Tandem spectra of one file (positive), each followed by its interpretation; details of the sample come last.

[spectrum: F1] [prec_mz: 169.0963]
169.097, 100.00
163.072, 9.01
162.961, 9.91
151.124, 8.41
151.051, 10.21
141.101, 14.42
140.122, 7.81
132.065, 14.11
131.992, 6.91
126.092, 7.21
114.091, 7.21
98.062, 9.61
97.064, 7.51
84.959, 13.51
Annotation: Ion formula probably C8H13N2O2+. A better scan would help confirm this. It comes off at 0.8 min.

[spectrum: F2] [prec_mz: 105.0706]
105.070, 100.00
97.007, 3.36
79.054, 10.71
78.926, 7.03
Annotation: The ion is C8H9+. A better scan would help confirm this. It comes off at 12.1 min.
Peak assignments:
- 105.070 = C8H9+ (precursor)
- 79.054 = C6H7+

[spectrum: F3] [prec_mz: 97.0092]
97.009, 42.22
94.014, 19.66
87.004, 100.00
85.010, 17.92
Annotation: Ion formula probably C2H3F2O2+. It comes off at 10.1 min.

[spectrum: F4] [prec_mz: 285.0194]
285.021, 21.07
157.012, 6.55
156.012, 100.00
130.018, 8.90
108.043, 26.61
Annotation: [M+H]+ of C10H9ClN4O2S; best candidate, uncertain: Sulfaclozine, Nc1ccc(S(=O)(=O)Nc2cncc(Cl)n2)cc1. Likely class: Benzene and substituted derivatives. It comes off at 2.5 min.
Chance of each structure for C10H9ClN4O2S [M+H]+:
- Sulfaclozine, Nc1ccc(S(=O)(=O)Nc2cncc(Cl)n2)cc1 56%
- Sulfachloropyridazine, Nc1ccc(S(=O)(=O)Nc2ccc(Cl)nn2)cc1 36%
- sulfachlorpyrazine, Nc1ccc(S(=O)(=O)Nc2cnc(Cl)cn2)cc1 3%
- other 5%
Peak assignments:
- 285.021 = C10H10ClN4O2S+ (precursor)
- 156.012 = C6H6NO2S+
- 108.043 = C6H6NO+

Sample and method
Mass spectrometer: maXis 4G
Run details: run type: blank
Project: AMG Bloom Attack
